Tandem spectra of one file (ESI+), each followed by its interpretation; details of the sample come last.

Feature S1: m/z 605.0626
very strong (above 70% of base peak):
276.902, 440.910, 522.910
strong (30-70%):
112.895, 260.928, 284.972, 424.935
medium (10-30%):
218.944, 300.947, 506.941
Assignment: Likely inorganic or metal-containing ion. (p = 0.80). tR 21 s.

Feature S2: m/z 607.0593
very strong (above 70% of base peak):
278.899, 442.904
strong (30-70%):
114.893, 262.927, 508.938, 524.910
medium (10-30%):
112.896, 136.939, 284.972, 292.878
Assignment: Likely inorganic or metal-containing ion. (p = 0.80). tR 21 s.

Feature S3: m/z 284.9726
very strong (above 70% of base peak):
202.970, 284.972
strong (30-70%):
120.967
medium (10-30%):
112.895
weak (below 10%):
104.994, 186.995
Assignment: Likely inorganic or metal-containing ion. (p = 0.80). tR 23 s.

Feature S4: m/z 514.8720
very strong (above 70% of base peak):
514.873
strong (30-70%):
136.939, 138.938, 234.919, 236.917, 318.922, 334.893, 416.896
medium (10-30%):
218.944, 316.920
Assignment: Likely inorganic or metal-containing ion. (p = 0.80). tR 24 s.

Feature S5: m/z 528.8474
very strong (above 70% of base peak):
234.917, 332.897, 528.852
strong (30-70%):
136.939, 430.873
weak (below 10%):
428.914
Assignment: Likely inorganic or metal-containing ion. (p = 0.80). tR 24 s.

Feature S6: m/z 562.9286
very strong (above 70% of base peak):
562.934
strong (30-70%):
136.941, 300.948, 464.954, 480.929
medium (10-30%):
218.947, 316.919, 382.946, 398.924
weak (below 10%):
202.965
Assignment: Likely inorganic or metal-containing ion. (p = 0.80). tR 24 s.

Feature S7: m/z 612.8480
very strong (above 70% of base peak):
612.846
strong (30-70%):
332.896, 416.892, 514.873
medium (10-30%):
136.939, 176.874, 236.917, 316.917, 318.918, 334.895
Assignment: Likely inorganic or metal-containing ion. (p = 0.80). tR 24 s.

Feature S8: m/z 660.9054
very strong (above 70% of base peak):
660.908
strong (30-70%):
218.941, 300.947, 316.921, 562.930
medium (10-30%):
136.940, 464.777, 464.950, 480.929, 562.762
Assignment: Likely inorganic or metal-containing ion. (p = 0.80). tR 25 s.

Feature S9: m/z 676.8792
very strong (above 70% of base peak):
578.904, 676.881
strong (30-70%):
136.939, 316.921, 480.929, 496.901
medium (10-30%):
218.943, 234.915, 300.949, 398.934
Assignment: Likely inorganic or metal-containing ion. (p = 0.80). tR 25 s.

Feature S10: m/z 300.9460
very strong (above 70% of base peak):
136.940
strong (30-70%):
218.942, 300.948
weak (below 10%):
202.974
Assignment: Likely inorganic or metal-containing ion. (p = 0.80). tR 26 s.

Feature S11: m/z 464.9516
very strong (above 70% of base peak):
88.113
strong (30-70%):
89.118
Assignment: Likely inorganic or metal-containing ion. This scan alone may not settle the call. (p = 0.77). tR 27 s.

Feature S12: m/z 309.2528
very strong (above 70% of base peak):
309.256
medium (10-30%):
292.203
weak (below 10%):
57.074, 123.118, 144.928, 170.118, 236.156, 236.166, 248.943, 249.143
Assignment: Ion formula probably C18H33N2O2+. This scan alone may not settle the call. tR 28 s.

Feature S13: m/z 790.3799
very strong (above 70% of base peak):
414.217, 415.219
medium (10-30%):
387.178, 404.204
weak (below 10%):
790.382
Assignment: C44H56NO12+; most likely C22H26O6 as [2M+NH4]+. No structure assigned. Another ion of the same compound would help confirm this. (p = 0.84). tR 35 s.

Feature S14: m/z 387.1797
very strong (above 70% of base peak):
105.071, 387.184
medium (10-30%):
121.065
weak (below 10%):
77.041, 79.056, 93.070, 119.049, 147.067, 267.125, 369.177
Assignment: C22H27O6+; most likely C22H26O6 as [M+H]+. No structure assigned. (p = 0.89). tR 36 s.
Candidates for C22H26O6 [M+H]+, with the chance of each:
  Cc1ccc(C2OC3COC(c4ccc(C)cc4)OC3C(C(O)CO)O2)cc1: 0.51
  Cc1ccc(C2OCC(C3OC(c4ccc(C)cc4)OC3C(O)CO)O2)cc1: 0.05
  Cc1ccc(C2OCC(C(O)C(O)C3COC(c4ccc(C)cc4)O3)O2)cc1: 0.04
  none of these: 0.40

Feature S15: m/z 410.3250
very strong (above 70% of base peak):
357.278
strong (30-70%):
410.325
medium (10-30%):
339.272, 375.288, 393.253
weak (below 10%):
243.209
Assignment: Ion formula probably C24H44NO4+. This scan alone may not settle the call. tR 39 s.

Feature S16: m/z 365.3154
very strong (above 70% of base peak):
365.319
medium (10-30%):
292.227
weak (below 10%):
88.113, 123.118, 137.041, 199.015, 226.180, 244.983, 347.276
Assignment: Small ions: 123.118 C9H15+, 88.113 C5H14N+. No confident formula. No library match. tR 46 s.

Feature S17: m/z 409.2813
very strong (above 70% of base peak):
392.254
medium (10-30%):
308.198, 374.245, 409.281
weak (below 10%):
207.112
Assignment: Mass differences fit H2O + NH3 to 374.245. Ion formula probably C21H37N4O4+. (p = 0.89). tR 47 s.
Candidates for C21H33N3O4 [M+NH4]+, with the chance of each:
  CC(C)(C)C(=O)Nc1cc(NC(=O)C(C)(C)C)c(O)c(NC(=O)C(C)(C)C)c1 (in silico): 0.17
  none of these: 0.83

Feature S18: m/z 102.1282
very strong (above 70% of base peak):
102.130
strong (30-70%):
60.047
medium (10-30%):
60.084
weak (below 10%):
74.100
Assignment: Ion formula probably C6H16N+. tR 48 s.

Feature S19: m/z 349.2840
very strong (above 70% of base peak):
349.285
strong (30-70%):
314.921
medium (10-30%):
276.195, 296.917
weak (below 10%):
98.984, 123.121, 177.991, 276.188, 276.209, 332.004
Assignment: Ion formula probably C21H37N2O2+. This scan alone may not settle the call. tR 52 s.

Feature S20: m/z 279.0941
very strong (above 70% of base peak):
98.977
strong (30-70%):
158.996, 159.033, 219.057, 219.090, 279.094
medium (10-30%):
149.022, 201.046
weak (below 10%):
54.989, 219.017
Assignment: Likely metal adduct ion. (p = 0.62). tR 54 s.

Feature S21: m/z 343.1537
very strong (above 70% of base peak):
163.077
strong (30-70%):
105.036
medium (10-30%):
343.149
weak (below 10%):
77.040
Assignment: Tentatively Di(propylene glycol) dibenzoate, CC(COCC(C)OC(=O)c1ccccc1)OC(=O)c1ccccc1 (C20H22O5, [M+H]+). Likely class: Benzene and substituted derivatives. (p = 0.69). tR 55 s.
Candidates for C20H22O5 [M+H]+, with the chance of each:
  Di(propylene glycol) dibenzoate, CC(COCC(C)OC(=O)c1ccccc1)OC(=O)c1ccccc1: 0.69
  2-(2-benzoyloxypropoxy)propyl benzoate, CC(COC(=O)c1ccccc1)OCC(C)OC(=O)c1ccccc1: 0.09
  3-(3-benzoyloxypropoxy)propyl benzoate, O=C(OCCCOCCCOC(=O)c1ccccc1)c1ccccc1: 0.08
  2-(1-benzoyloxypropan-2-yloxy)propyl benzoate, CC(COC(=O)c1ccccc1)OC(C)COC(=O)c1ccccc1: 0.08
  none of these: 0.06

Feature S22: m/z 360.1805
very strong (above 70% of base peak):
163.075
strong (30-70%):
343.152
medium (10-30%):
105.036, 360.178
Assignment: Tentatively Di(propylene glycol) dibenzoate, CC(COCC(C)OC(=O)c1ccccc1)OC(=O)c1ccccc1 or a related isomer (C20H22O5, [M+NH4]+). (p = 0.58). tR 55 s.
Candidates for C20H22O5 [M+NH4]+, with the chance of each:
  Di(propylene glycol) dibenzoate, CC(COCC(C)OC(=O)c1ccccc1)OC(=O)c1ccccc1: 0.40
  3-(3-benzoyloxypropoxy)propyl benzoate, O=C(OCCCOCCCOC(=O)c1ccccc1)c1ccccc1: 0.08
  2-(2-benzoyloxypropoxy)propyl benzoate, CC(COC(=O)c1ccccc1)OCC(C)OC(=O)c1ccccc1: 0.04
  2-(1-benzoyloxypropan-2-yloxy)propyl benzoate, CC(COC(=O)c1ccccc1)OC(C)COC(=O)c1ccccc1: 0.03
  none of these: 0.45

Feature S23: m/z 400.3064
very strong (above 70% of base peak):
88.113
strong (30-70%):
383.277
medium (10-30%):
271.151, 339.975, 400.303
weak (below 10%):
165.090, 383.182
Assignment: Ion formula probably C22H42NO5+. This scan alone may not settle the call. (p = 0.77). tR 57 s.

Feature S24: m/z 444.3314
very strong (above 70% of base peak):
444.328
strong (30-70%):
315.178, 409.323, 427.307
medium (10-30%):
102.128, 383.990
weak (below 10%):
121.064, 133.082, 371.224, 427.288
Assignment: Mass differences fit NH3 to 427.307. Small ions: 102.128 C6H16N+. No confident formula. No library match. tR 57 s.

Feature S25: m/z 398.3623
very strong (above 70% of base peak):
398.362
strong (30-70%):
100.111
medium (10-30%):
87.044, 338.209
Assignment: Ion formula probably C24H48NO3+. tR 60 s.

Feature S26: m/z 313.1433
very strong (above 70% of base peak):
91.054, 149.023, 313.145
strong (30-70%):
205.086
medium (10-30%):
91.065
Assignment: Composition C19H21O4+; not identified further. Likely class: Benzene and substituted derivatives. (p = 1.00). tR 62 s.

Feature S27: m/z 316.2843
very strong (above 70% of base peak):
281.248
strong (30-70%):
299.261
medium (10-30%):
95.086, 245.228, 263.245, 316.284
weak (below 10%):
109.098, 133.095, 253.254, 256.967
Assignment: Mass differences fit H2O + NH3 to 281.248. Ion formula probably C18H38NO3+. Another ion of the same compound would help confirm this. (p = 0.76). tR 62 s.

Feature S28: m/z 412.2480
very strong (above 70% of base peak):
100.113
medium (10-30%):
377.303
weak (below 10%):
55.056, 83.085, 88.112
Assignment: Small ions: 100.113 C6H14N+, 88.112 C5H14N+, 83.085 C6H11+. Candidate ion formulas, none certain: C25H34NO4+, score 0.71. Top candidate: [M+H]+ of C25H33NO4. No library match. tR 63 s.

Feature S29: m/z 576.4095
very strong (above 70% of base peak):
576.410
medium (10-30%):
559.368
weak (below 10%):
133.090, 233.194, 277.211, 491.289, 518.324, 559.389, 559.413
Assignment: Ion formula probably C30H58NO9+. tR 63 s.

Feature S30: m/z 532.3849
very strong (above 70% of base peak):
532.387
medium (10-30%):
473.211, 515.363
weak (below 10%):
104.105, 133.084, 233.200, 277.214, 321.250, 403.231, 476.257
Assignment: Mass differences fit NH3 to 515.363. Composition C28H54NO8+; not identified further. This scan alone may not settle the call. tR 66 s.

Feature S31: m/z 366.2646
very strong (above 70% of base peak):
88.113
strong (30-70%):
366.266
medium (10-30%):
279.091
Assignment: Ion formula probably C21H36NO4+. (p = 0.85). tR 67 s.
Candidates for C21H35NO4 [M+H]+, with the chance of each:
  CCCCCCCCCCCCNC(Cc1ccc(O)c(O)c1)C(=O)O: 0.07
  none of these: 0.93

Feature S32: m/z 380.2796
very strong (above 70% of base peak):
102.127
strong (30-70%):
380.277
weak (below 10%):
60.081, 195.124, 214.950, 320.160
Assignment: Ion formula probably C22H38NO4+. This scan alone may not settle the call. (p = 0.70). tR 68 s.
Candidates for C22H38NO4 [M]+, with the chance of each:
  CCC(C)(C)C(O)(C(=O)OCC[N+](CC)(CC)CC)c1ccc(OC)cc1: 0.14
  none of these: 0.86

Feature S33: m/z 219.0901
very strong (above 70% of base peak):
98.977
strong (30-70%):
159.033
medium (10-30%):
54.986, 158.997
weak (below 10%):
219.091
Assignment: Likely metal adduct ion. (p = 0.71). tR 69 s.

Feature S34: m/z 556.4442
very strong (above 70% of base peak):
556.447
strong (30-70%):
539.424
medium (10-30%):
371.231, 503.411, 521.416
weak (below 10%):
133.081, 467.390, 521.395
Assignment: Composition C28H62NO9+; not identified further. This scan alone may not settle the call. tR 71 s.

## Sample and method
Study design: Study of how chronic exercise training and an acute exercise session affect metabolic risk factors and adipose tissue in overweight adults. Adipose tissue was sampled before and one hour after a 1 h exercise session. Pooled plasma, lipid standards and experiment pools serve as controls.
Sample: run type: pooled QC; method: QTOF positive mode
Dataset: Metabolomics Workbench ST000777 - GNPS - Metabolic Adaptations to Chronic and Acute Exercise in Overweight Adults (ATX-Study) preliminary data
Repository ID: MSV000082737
